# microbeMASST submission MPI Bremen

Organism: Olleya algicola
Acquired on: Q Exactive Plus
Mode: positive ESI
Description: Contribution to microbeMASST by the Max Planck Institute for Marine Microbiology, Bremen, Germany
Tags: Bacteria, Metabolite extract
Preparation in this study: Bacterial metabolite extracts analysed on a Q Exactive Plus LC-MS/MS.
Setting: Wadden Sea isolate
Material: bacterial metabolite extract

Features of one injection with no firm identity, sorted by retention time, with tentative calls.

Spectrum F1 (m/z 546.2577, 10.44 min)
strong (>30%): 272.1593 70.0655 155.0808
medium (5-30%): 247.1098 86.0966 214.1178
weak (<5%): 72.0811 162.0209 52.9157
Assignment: Low-mass fragments fit 86.0966 C5H12N+, 70.0655 C4H8N+. Commonly read as 86.0966 (leucine or isoleucine immonium), 70.0655 (proline immonium), though other structures fit.

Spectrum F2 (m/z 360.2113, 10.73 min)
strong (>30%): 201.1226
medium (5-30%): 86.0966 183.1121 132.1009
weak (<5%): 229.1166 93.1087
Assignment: Tentatively Asp-Leu-Ile, CCC(C)C(NC(=O)C(CC(C)C)NC(=O)C(N)CC(=O)O)C(=O)O or a related isomer (C16H29N3O6, [M+H]+). Confidence 0.51.
Peak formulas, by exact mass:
86.0966 = C5H12N+
132.1009 = C6H14NO2+
183.1121 = C9H15N2O2+ loss of C7H15NO4
201.1226 = C9H17N2O3+ loss of C7H13NO3
Chance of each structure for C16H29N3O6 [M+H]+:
Asp-Ile-Ile, CCC(C)C(NC(=O)C(NC(=O)C(N)CC(=O)O)C(C)CC)C(=O)O 0.11
Asp-Leu-Ile, CCC(C)C(NC(=O)C(CC(C)C)NC(=O)C(N)CC(=O)O)C(=O)O 0.08
Asp-Leu-Leu, CC(C)CC(NC(=O)C(CC(C)C)NC(=O)C(N)CC(=O)O)C(=O)O 0.07
Asp-Ile-Leu, CCC(C)C(NC(=O)C(N)CC(=O)O)C(=O)NC(CC(C)C)C(=O)O 0.07
none of these 0.67

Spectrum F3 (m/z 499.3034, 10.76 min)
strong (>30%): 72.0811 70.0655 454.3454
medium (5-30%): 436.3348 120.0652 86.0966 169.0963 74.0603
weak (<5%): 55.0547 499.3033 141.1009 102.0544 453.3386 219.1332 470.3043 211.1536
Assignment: Low-mass fragments fit 120.0652 C4H10NO3+, 86.0966 C5H12N+, 74.0603 C3H8NO+, 72.0811 C4H10N+, 70.0655 C4H8N+. Commonly read as 70.0655 (proline immonium), though other structures fit.

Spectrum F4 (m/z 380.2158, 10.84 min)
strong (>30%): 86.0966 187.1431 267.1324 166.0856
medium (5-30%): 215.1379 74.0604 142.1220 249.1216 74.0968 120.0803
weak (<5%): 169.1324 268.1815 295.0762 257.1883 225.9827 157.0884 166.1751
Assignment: Tentatively Ile-Thr-Phe, CCC(C)C(N)C(=O)NC(C(=O)NC(Cc1ccccc1)C(=O)O)C(C)O or a related isomer (C19H29N3O5, [M+H]+). Confidence 0.57.
Peak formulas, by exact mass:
74.0604 = C3H8NO+
74.0968 = C4H12N+
86.0966 = C5H12N+
120.0803 = C8H10N+
142.1220 = C8H16NO+
166.0856 = C9H12NO2+
169.1324 = C9H17N2O+
187.1431 = C9H19N2O2+ loss of C10H11NO3
215.1379 = C10H19N2O3+ loss of C9H11NO2
267.1324 = C13H19N2O4+ loss of C6H11NO
268.1815 = C17H22N3+ loss of C2H8O5
Chance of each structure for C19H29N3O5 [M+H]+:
Ile-Thr-Phe, CCC(C)C(N)C(=O)NC(C(=O)NC(Cc1ccccc1)C(=O)O)C(C)O 0.57
Leu-Thr-Phe, CC(C)CC(N)C(=O)NC(C(=O)NC(Cc1ccccc1)C(=O)O)C(C)O 0.08
none of these 0.35

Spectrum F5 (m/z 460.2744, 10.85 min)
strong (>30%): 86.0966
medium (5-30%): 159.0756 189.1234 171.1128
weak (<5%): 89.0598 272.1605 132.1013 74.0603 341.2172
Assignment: Ion formula probably C20H38N5O7+. Confidence 0.81.
Peak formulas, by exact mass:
86.0966 = C5H12N+
159.0756 = C6H11N2O3+
171.1128 = C8H15N2O2+
189.1234 = C8H17N2O3+

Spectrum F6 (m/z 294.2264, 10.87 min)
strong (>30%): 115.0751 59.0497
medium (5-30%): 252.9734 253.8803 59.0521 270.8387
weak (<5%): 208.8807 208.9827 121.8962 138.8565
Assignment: Low-mass fragments fit 59.0497 C3H7O+. Ranked ion formulas (unconfirmed): C14H32NO5+, score 0.38.

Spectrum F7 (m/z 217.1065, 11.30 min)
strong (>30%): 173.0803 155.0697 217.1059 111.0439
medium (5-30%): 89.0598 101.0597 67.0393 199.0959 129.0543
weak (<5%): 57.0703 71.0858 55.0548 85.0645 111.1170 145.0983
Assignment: Ion formula probably C10H17O5+. This scan alone may not settle the call. Confidence 0.76.
Peak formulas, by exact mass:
57.0703 = C4H9+ loss of C6H8O5
89.0598 = C4H9O2+ loss of C6H8O3
101.0597 = C5H9O2+ loss of C5H8O3
111.0439 = C6H7O2+ loss of C4H10O3
129.0543 = C6H9O3+ loss of C4H8O2
155.0697 = C8H11O3+ loss of C2H6O2
173.0803 = C8H13O4+ loss of C2H4O
199.0959 = C10H15O4+ loss of H2O
217.1059 = C10H17O5+ precursor
Chance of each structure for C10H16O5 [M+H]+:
Lactone G (AA-DEG), O=C1CCCCC(=O)OCCOCCO1 0.45
none of these 0.55

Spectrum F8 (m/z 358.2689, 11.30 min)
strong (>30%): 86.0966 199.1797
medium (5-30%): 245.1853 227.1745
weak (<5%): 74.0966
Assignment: Ion C18H36N3O4+, likely [M+H]+ of C18H35N3O4; structure open. Confidence 0.99.
Peak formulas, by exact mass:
86.0966 = C5H12N+
199.1797 = C11H23N2O+ loss of C7H13NO3
227.1745 = C12H23N2O2+ loss of C6H13NO2
245.1853 = C12H25N2O3+ loss of C6H11NO
Chance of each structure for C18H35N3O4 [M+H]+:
Leu-leu-leu, CC(C)CC(N)C(=O)NC(CC(C)C)C(=O)NC(CC(C)C)C(=O)O 0.15
Ile-Ile-Ile, CCC(C)C(N)C(=O)NC(C(=O)NC(C(=O)O)C(C)CC)C(C)CC 0.04
none of these 0.81

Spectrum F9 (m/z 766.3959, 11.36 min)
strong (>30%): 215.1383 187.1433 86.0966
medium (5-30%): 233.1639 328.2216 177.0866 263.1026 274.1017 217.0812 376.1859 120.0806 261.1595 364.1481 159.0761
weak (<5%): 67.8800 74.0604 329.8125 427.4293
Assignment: Low-mass fragments fit 159.0761 C6H11N2O3+, 120.0806 C8H10N+, 86.0966 C5H12N+. Commonly read as 86.0966 (leucine or isoleucine immonium), though other structures fit.

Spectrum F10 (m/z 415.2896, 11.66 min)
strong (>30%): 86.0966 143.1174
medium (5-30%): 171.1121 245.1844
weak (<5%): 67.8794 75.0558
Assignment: Tentatively CC(C)CC(NC(=O)C(CC(C)C)NC(=O)C(NC(=O)C(C)N)C(C)C)C(=O)O or a related isomer (C20H38N4O5, [M+H]+). Class: Polypeptides. Confidence 0.51.
Peak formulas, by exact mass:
86.0966 = C5H12N+
143.1174 = C7H15N2O+
171.1121 = C8H15N2O2+
245.1844 = C12H25N2O3+ loss of C8H14N2O2

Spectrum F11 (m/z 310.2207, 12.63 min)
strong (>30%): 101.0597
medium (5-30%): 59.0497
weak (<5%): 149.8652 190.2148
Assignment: Ion formula probably C14H32NO6+. Confidence 0.87.
Peak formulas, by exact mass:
59.0497 = C3H7O+
101.0597 = C5H9O2+

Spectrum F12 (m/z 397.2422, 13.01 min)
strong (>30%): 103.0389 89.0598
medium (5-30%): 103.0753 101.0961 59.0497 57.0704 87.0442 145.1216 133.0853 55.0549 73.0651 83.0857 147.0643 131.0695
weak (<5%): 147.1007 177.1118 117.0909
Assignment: Likely CCCCOCCOCCOCCOCCOCCOCCOCC(=O)O (C18H36O9, [M+H]+). Confidence 0.74.
Peak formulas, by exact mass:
55.0549 = C4H7+
57.0704 = C4H9+ from *CCCC
59.0497 = C3H7O+
73.0651 = C4H9O+ from *OCCCC
83.0857 = C6H11+
87.0442 = C4H7O2+
89.0598 = C4H9O2+
101.0961 = C6H13O+ from *CCOCCCC
103.0389 = C4H7O3+ from *CCOCC(=O)O
103.0753 = C5H11O2+
117.0909 = C6H13O2+ from *OCCOCCCC
131.0695 = C6H11O3+
133.0853 = C6H13O3+
145.1216 = C8H17O2+ from *CCOCCOCCCC
147.0643 = C6H11O4+ from *CCOCCOCC(=O)O
147.1007 = C7H15O3+
177.1118 = C8H17O4+
Chance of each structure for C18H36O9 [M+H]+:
CCCCOCCOCCOCCOCCOCCOCCOCC(=O)O 0.74
none of these 0.26

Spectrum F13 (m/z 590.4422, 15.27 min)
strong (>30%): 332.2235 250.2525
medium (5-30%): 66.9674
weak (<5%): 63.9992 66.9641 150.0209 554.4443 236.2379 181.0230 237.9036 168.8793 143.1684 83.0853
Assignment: Tentatively CC(C)CCCCCCCCCC=CC(O)C(CS(=O)(=O)O)NC(=O)C(O)CCCCCCCCCCC(C)C or a related isomer (C32H63NO6S, [M+H]+). Class: Fatty Acyls. Confidence 0.52.
Peak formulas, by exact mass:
150.0209 = C4H8NO3S+
236.2379 = C16H30N+
250.2525 = C17H32N+
332.2235 = C17H34NO3S+
Chance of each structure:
CC(C)CCCCCCCCCC=CC(O)C(CS(=O)(=O)O)NC(=O)C(O)CCCCCCCCCCC(C)C as [M+H]+ 0.25
CCCCCCCCCCCCC=CC(O)C(CS(=O)(=O)O)NC(=O)C(O)CCCCCCCCCCCCC as [M+H]+ 0.10
RIF-1, CC(C)CCCCCCCCCCC(O)C(=O)NC(CS(=O)(=O)O)C(O)CC(O)CCCCCCCCCC(C)C as [M+H-H2O]+ 0.03
none of these 0.62

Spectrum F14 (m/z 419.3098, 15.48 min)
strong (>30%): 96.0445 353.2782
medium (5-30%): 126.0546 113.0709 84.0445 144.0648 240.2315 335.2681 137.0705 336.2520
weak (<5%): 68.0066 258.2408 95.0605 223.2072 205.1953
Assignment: Ion formula probably C21H43N2O6+. Confidence 0.64.
Peak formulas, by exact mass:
84.0445 = C4H6NO+
96.0445 = C5H6NO+
113.0709 = C5H9N2O+
126.0546 = C6H8NO2+
137.0705 = C7H9N2O+
144.0648 = C6H10NO3+
240.2315 = C15H30NO+ loss of C6H13NO5
335.2681 = C20H35N2O2+ loss of CH8O4
336.2520 = C20H34NO3+ loss of CH9NO3
353.2782 = C20H37N2O3+ loss of CH6O3

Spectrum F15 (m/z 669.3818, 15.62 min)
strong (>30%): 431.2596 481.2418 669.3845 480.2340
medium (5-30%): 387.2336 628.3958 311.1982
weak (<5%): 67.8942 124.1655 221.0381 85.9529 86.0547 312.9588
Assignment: Ranked ion formulas (unconfirmed): C33H58NaO12+, score 0.12.

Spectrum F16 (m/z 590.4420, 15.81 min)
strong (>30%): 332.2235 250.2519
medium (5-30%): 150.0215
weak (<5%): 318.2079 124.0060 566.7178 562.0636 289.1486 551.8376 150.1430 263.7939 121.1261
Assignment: Tentatively CC(C)CCCCCCCCCC=CC(O)C(CS(=O)(=O)O)NC(=O)C(O)CCCCCCCCCCC(C)C or a related isomer (C32H63NO6S, [M+H]+). Class: Fatty Acyls. Confidence 0.52.
Peak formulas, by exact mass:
124.0060 = C2H6NO3S+
150.0215 = C4H8NO3S+
250.2519 = C17H32N+
318.2079 = C16H32NO3S+
332.2235 = C17H34NO3S+
Chance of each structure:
CC(C)CCCCCCCCCC=CC(O)C(CS(=O)(=O)O)NC(=O)C(O)CCCCCCCCCCC(C)C as [M+H]+ 0.26
CCCCCCCCCCCCC=CC(O)C(CS(=O)(=O)O)NC(=O)C(O)CCCCCCCCCCCCC as [M+H]+ 0.10
RIF-1, CC(C)CCCCCCCCCCC(O)C(=O)NC(CS(=O)(=O)O)C(O)CC(O)CCCCCCCCCC(C)C as [M+H-H2O]+ 0.03
none of these 0.61

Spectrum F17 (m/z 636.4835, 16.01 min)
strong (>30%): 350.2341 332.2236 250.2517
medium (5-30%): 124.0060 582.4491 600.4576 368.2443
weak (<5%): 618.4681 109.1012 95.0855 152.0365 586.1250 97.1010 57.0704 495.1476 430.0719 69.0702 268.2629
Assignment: Ion formula probably C34H70NO7S+. Confidence 0.55.
Peak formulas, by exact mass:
95.0855 = C7H11+
109.1012 = C8H13+
124.0060 = C2H6NO3S+
250.2517 = C17H32N+
332.2236 = C17H34NO3S+
350.2341 = C17H36NO4S+
368.2443 = C17H38NO5S+

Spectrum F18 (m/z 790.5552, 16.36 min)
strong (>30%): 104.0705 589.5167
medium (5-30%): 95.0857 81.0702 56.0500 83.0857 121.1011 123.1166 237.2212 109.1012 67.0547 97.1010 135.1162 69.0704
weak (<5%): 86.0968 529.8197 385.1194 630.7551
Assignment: Probably PS 36:1, C42H80NO10P, as [M+H]+. Confidence 0.84.
Peak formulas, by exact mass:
56.0500 = C3H6N+
67.0547 = C5H7+
69.0704 = C5H9+
81.0702 = C6H9+
83.0857 = C6H11+
86.0968 = C5H12N+
95.0857 = C7H11+
97.1010 = C7H13+
104.0705 = C4H10NO2+
109.1012 = C8H13+
121.1011 = C9H13+
123.1166 = C9H15+
135.1162 = C10H15+
237.2212 = C16H29O+
589.5167 = C38H69O4+

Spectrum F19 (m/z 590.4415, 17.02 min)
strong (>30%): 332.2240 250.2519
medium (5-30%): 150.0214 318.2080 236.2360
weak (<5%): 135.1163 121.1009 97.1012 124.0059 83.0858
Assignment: Tentatively CC(C)CCCCCCCCCC=CC(O)C(CS(=O)(=O)O)NC(=O)C(O)CCCCCCCCCCC(C)C or a related isomer (C32H63NO6S, [M+H]+). Class: Fatty Acyls. Confidence 0.52.
Peak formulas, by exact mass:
135.1163 = C10H15+
150.0214 = C4H8NO3S+
236.2360 = C16H30N+
250.2519 = C17H32N+
318.2080 = C16H32NO3S+
332.2240 = C17H34NO3S+
Chance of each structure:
CC(C)CCCCCCCCCC=CC(O)C(CS(=O)(=O)O)NC(=O)C(O)CCCCCCCCCCC(C)C as [M+H]+ 0.26
CCCCCCCCCCCCC=CC(O)C(CS(=O)(=O)O)NC(=O)C(O)CCCCCCCCCCCCC as [M+H]+ 0.10
RIF-1, CC(C)CCCCCCCCCCC(O)C(=O)NC(CS(=O)(=O)O)C(O)CC(O)CCCCCCCCCC(C)C as [M+H-H2O]+ 0.03
none of these 0.61

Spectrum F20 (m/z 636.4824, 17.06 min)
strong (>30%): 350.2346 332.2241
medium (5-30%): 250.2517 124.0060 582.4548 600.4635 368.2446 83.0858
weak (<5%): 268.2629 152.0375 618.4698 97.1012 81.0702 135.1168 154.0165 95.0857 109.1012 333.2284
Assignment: Ion C34H70NO7S+, likely [M+H]+ of C34H69NO7S; structure open. Confidence 0.72.
Peak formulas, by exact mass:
81.0702 = C6H9+
83.0858 = C6H11+
97.1012 = C7H13+
124.0060 = C2H6NO3S+
135.1168 = C10H15+
152.0375 = C4H10NO3S+
250.2517 = C17H32N+
268.2629 = C17H34NO+
332.2241 = C17H34NO3S+
350.2346 = C17H36NO4S+
368.2446 = C17H38NO5S+
582.4548 = C34H64NO4S+ loss of 3 H2O
600.4635 = C34H66NO5S+ loss of 2 H2O

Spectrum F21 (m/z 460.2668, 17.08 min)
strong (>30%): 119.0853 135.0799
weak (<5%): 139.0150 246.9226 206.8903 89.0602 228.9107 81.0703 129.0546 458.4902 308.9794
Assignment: Ranked ion formulas (unconfirmed): C26H38NO6+, score 0.66. If C26H38NO6+: main product ions: 135.0799 C9H11O+, 119.0853 C9H11+.

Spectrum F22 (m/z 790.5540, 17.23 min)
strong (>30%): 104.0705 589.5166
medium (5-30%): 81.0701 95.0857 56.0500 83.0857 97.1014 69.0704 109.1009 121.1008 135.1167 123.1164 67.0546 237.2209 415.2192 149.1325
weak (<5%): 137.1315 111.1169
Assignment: Probably PS 36:1, C42H80NO10P, as [M+H]+. Confidence 0.85.
Peak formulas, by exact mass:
56.0500 = C3H6N+
67.0546 = C5H7+
69.0704 = C5H9+
81.0701 = C6H9+
83.0857 = C6H11+
95.0857 = C7H11+
97.1014 = C7H13+
104.0705 = C4H10NO2+
109.1009 = C8H13+
121.1008 = C9H13+
123.1164 = C9H15+
135.1167 = C10H15+
149.1325 = C11H17+
237.2209 = C16H29O+
589.5166 = C38H69O4+

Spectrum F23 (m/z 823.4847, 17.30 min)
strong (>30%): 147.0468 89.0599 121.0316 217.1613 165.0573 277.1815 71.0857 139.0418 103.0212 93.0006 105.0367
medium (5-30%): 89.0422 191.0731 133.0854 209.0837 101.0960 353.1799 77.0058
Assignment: Low-mass fragments fit 101.0960 C6H13O+, 89.0599 C4H9O2+, 71.0857 C5H11+. Commonly read as 89.0599 (polyethylene glycol unit), though other structures fit.

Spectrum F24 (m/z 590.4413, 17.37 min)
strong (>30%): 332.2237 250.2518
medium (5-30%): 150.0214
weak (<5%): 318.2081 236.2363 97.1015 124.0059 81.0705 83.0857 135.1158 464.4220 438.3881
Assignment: Tentatively CC(C)CCCCCCCCCC=CC(O)C(CS(=O)(=O)O)NC(=O)C(O)CCCCCCCCCCC(C)C or a related isomer (C32H63NO6S, [M+H]+). Class: Fatty Acyls. Confidence 0.52.
Peak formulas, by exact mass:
150.0214 = C4H8NO3S+
250.2518 = C17H32N+
318.2081 = C16H32NO3S+
332.2237 = C17H34NO3S+
Chance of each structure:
CC(C)CCCCCCCCCC=CC(O)C(CS(=O)(=O)O)NC(=O)C(O)CCCCCCCCCCC(C)C as [M+H]+ 0.26
CCCCCCCCCCCCC=CC(O)C(CS(=O)(=O)O)NC(=O)C(O)CCCCCCCCCCCCC as [M+H]+ 0.10
RIF-1, CC(C)CCCCCCCCCCC(O)C(=O)NC(CS(=O)(=O)O)C(O)CC(O)CCCCCCCCCC(C)C as [M+H-H2O]+ 0.03
none of these 0.61

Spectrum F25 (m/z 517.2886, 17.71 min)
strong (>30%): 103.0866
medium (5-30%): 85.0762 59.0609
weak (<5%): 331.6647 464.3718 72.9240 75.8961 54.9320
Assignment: Low-mass fragments fit 103.0866 C4H11N2O+, 85.0762 C4H9N2+, 59.0609 C2H7N2+. Ranked ion formulas (unconfirmed): C28H41N2O7+, score 0.22.
